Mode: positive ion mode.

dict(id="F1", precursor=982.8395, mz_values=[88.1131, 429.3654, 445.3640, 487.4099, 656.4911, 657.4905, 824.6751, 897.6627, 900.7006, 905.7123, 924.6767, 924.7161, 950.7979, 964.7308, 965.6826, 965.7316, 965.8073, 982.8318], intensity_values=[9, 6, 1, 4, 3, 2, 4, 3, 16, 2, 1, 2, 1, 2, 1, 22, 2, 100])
Low-mass fragments fit 88.1131 C5H14N+. Retention 593 s.

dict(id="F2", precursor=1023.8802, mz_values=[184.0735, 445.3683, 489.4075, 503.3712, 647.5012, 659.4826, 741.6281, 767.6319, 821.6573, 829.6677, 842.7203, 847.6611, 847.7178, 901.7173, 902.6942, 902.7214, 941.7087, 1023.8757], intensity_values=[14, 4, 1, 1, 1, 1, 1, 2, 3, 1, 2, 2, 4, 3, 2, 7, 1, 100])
Tentative composition C61H120N2O7P+. Retention 585 s.
Annotated peaks: 184.0735 C5H15NO4P+ | 647.5012 C36H72O7P+ | 741.6281 C43H86N2O5P+ | 767.6319 C46H88O6P+ | 1023.8757 C61H120N2O7P+ precursor

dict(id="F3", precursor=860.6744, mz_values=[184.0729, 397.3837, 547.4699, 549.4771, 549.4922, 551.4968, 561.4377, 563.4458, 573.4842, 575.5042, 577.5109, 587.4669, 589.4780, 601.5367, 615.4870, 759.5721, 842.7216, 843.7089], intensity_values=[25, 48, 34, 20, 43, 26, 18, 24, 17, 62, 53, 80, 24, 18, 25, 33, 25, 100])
Tentative composition C55H90NO6+. (p = 0.67). Retention 554 s.
Annotated peaks: 184.0729 C9H12O4+• | 397.3837 C29H49+ | 547.4699 C35H63O4+ | 549.4771 C34H63NO4+• | 549.4922 C38H63NO+• | 561.4377 C34H59NO5+• | 563.4458 C38H59O3+ | 573.4842 C37H65O4+ | 575.5042 C37H67O4+ | 587.4669 C37H63O5+ | 615.4870 C38H65NO5+•

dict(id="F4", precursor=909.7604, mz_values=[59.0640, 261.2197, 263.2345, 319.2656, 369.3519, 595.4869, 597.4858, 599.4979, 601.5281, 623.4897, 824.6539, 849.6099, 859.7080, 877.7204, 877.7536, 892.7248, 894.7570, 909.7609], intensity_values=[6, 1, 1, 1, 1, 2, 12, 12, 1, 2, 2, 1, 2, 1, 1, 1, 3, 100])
Tentative composition C57H101N2O6+. Another ion of the same compound would help confirm this. (p = 0.84). Retention 594 s.
Annotated peaks: 261.2197 C18H29O+ | 263.2345 C13H31N2O3+ | 369.3519 C27H45+ | 595.4869 C38H63N2O3+ | 599.4979 C34H67N2O6+ | 601.5281 C38H69N2O3+ | 623.4897 C40H65NO4+• | 859.7080 C56H93NO5+• | 909.7609 C57H101N2O6+ precursor

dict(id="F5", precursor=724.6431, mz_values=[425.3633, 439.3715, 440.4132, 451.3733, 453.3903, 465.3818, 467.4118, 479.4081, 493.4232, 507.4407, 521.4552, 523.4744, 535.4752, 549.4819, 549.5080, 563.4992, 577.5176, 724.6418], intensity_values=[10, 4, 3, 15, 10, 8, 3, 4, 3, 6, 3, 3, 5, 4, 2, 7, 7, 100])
Ion formula C44H86NO6+; adduct and structure open. Likely class: Glycerolipids. (p = 1.00). Retention 563 s.
Annotated peaks: 425.3633 C26H49O4+ | 465.3818 C28H51NO4+• | 467.4118 C29H55O4+ | 479.4081 C30H55O4+ | 493.4232 C31H57O4+ | 507.4407 C32H59O4+ | 521.4552 C33H61O4+ | 523.4744 C33H63O4+ | 535.4752 C34H63O4+ | 563.4992 C36H67O4+ | 577.5176 C37H69O4+ | 724.6418 C44H86NO6+ precursor

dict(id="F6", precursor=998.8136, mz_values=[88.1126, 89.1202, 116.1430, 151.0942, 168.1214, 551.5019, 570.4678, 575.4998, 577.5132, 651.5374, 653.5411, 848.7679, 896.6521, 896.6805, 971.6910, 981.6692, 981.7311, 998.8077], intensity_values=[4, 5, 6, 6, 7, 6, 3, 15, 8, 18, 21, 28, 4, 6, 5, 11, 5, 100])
Low-mass fragments fit 116.1430 C7H18N+, 88.1126 C5H14N+. Retention 624 s.

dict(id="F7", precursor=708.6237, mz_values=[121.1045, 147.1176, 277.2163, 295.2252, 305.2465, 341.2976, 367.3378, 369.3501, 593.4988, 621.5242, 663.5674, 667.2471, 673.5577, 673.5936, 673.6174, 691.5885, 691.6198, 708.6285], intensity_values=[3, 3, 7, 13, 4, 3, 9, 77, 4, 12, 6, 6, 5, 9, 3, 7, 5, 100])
Tentatively CCCCCc1oc(CCCCCCCCC(=O)OC2CCC3(C)C(=CCC4C3CCC3(C)C(C(C)CCCC(C)C)CCC43)C2)c(C)c1C or a related isomer (C47H78O3, [M+NH4]+). Likely class: Steroids and steroid derivatives. (p = 0.52). Retention 568 s.
Annotated peaks: 147.1176 C11H15+ | 277.2163 C18H29O2+ | 295.2252 C18H31O3+ | 305.2465 C20H33O2+ | 367.3378 C27H43+ | 369.3501 C27H45+ | 621.5242 C42H69O3+ (C5H13N lost) | 663.5674 C45H75O3+ (C2H7N lost) | 673.5936 C47H77O2+ (H2O + NH3 lost) | 708.6285 C47H82NO3+ precursor
Candidates for C47H78O3 [M+NH4]+, with the chance of each: 0.06 CCCCCc1oc(CCCCCCCCC(=O)OC2CCC3(C)C(=CCC4C3CCC3(C)C(C(C)CCCC(C)C)CCC43)C2)c(C)c1C | 0.06 CCCCCCc1cc(C)c(CCCCCCCCC(=O)OC2CCC3(C)C(=CCC4C3CCC3(C)C(C(C)CCCC(C)C)CCC43)C2)o1 | 0.04 CCCc1oc(CCCCCCCCCCC(=O)OC2CCC3(C)C(=CCC4C3CCC3(C)C(C(C)CCCC(C)C)CCC43)C2)c(C)c1C | 0.84 not listed

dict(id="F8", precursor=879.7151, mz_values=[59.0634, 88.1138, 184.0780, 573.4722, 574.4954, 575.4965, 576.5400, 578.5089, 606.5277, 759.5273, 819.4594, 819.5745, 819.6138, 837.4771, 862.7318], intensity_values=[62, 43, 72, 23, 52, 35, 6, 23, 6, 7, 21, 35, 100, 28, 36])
Tentative composition C55H95N2O6+. Another ion of the same compound would help confirm this. Retention 570 s.

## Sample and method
Organism: Homo sapiens
Time: visit 4
Material: plasma
Clinical group: metabolic syndrome
Title: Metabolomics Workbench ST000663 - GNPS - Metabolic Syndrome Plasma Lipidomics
